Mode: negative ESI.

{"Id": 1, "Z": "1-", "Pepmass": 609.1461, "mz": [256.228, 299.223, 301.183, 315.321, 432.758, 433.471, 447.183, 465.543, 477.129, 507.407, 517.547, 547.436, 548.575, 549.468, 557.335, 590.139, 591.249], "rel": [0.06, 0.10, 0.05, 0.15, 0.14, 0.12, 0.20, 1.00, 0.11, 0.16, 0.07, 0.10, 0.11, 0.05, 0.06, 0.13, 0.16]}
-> Ion formula probably C27H29O16-. A better scan would help confirm this. Much of the strong signal is not assigned to this ion. Retention 45.9 min. CE 35.

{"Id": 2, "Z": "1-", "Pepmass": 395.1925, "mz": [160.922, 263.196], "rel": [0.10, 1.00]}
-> Ion formula probably C17H31O10-. This ion alone may not settle the call. Much of the strong signal is not assigned to this ion. Retention 45.4 min. CE 35.

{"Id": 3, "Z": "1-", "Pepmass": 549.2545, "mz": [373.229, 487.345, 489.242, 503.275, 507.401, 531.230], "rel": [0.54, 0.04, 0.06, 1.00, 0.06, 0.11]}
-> Ion formula probably C25H41O13-. A better scan would help confirm this. Much of the strong signal is not assigned to this ion. Retention 44.9 min. CE 35.

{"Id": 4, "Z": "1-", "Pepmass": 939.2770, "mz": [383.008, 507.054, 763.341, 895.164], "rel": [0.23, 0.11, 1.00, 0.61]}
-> Ion formula probably C42H51O24-. A better scan would help confirm this. Much of the strong signal is not assigned to this ion. Retention 45.7 min. CE 35.

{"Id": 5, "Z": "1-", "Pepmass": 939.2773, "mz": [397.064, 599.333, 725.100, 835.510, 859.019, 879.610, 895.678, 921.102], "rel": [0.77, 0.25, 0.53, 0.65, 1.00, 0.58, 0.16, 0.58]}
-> Ion formula probably C42H51O24-. A better scan would help confirm this. Much of the strong signal is not assigned to this ion. Retention 45.7 min. CE 35.

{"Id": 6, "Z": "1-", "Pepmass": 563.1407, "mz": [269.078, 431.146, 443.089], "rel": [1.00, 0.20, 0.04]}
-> Ion formula probably C26H27O14-. A better scan would help confirm this. Much of the strong signal is not assigned to this ion. Retention 45.9 min. CE 35.

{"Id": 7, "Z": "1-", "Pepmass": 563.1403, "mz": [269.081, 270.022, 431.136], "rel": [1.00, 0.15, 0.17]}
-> Ion formula probably C26H27O14-. Retention 46.0 min. CE 35.

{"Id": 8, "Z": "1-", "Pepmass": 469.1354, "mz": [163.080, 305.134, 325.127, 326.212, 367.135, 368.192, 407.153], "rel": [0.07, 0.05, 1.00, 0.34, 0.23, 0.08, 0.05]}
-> Ion formula C21H25O12-; adduct and structure open. A better scan would help confirm this. Retention 45.8 min. CE 35.

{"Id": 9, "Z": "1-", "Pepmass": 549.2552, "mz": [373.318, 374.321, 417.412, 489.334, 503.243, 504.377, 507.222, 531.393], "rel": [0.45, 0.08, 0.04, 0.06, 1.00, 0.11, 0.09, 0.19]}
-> Ion formula probably C25H41O13-. A better scan would help confirm this. Retention 45.0 min. CE 35.

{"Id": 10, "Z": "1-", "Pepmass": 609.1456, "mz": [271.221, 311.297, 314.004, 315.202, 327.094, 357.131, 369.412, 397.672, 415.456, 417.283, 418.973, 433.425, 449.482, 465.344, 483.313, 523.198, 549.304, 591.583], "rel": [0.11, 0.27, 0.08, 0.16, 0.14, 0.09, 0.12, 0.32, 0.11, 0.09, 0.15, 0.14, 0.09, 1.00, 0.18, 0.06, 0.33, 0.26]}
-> Ion formula probably C27H29O16-. Much of the strong signal is not assigned to this ion. Retention 46.0 min. CE 35.

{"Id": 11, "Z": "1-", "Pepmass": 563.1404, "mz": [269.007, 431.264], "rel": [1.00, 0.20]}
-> Ion formula probably C26H27O14-. A better scan would help confirm this. Retention 45.9 min. CE 35.

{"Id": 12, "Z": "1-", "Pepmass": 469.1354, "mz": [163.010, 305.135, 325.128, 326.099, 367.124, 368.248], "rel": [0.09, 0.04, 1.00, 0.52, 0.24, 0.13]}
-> Ion formula C21H25O12-; adduct and structure open. A better scan would help confirm this. Retention 45.8 min. CE 35.

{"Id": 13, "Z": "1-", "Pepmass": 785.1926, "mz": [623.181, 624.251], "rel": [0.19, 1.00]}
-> Ion formula probably C37H37O19-. A better scan would help confirm this. Much of the strong signal is not assigned to this ion. Retention 45.0 min. CE 35.

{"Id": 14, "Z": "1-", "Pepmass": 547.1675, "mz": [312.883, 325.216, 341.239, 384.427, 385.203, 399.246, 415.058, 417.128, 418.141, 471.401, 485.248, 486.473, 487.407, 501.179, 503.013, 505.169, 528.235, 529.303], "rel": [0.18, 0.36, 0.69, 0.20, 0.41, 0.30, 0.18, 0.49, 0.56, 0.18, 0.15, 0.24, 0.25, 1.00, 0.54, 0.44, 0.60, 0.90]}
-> Ion formula probably C23H31O15-. A better scan would help confirm this. Much of the strong signal is not assigned to this ion. Retention 45.5 min. CE 35.

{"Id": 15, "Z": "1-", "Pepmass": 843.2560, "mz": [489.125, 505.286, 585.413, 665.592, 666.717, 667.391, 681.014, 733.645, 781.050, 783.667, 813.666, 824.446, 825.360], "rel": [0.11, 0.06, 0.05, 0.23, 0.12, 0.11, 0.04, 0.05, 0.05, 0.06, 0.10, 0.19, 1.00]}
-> Ion formula probably C37H47O22-. Much of the strong signal is not assigned to this ion. Retention 45.6 min. CE 35.

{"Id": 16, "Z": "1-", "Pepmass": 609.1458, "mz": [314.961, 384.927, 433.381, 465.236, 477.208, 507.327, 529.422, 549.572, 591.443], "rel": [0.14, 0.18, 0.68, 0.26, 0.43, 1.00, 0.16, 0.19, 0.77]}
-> Ion formula probably C27H29O16-. Much of the strong signal is not assigned to this ion. Retention 45.9 min. CE 35.

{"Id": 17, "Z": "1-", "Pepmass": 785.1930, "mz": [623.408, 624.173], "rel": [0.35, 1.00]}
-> Ion formula probably C37H37O19-. A better scan would help confirm this. Retention 44.9 min. CE 35.

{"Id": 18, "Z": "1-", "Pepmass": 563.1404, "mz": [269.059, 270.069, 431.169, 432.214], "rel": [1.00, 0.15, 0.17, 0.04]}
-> Ion formula probably C26H27O14-. A better scan would help confirm this. Retention 46.0 min. CE 35.

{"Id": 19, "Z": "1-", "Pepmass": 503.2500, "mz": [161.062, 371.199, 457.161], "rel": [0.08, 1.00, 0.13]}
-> Ion formula probably C24H39O11-. This ion alone may not settle the call. Much of the strong signal is not assigned to this ion. Retention 45.1 min. CE 35.

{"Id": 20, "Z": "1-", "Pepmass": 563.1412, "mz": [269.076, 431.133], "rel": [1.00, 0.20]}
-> Ion formula C26H27O14-; adduct and structure open. Much of the strong signal is not assigned to this ion. Retention 45.9 min. CE 35.

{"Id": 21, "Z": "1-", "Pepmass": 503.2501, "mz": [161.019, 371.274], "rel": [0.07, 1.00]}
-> Ion formula probably C24H39O11-. This ion alone may not settle the call. Much of the strong signal is not assigned to this ion. Retention 45.0 min. CE 35.

{"Id": 22, "Z": "1-", "Pepmass": 549.2551, "mz": [503.248], "rel": [1.00], "ion": ["C24H39O11- (CH2O2 lost)"]}
-> Ion formula probably C25H41O13-. Retention 45.1 min. CE 35.

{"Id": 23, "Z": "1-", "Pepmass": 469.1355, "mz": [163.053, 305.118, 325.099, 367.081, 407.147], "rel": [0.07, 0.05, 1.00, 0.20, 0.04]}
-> Ion formula C21H25O12-; adduct and structure open. A better scan would help confirm this. Much of the strong signal is not assigned to this ion. Retention 45.6 min. CE 35.

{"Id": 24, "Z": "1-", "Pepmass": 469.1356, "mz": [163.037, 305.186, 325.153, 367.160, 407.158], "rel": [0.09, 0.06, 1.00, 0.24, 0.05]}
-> Ion formula C21H25O12-; adduct and structure open. A better scan would help confirm this. Much of the strong signal is not assigned to this ion. Retention 45.6 min. CE 35.

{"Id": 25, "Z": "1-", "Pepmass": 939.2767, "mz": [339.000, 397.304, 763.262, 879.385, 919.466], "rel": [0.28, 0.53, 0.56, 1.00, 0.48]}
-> Ion formula probably C42H51O24-. A better scan would help confirm this. Much of the strong signal is not assigned to this ion. Retention 45.7 min. CE 35.

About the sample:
Listed for the study as a whole: Petroselinum crispum, blank sample
Acquired on: LTQ-FT (Thermo Fisher Scientific)
Sample metadata: cultivar: Paramount; organism: Petroselinum crispum; treatment: greenhouse grown, 15N labeled; tissue: shoot
Dataset: LC-MS analysis of parsley
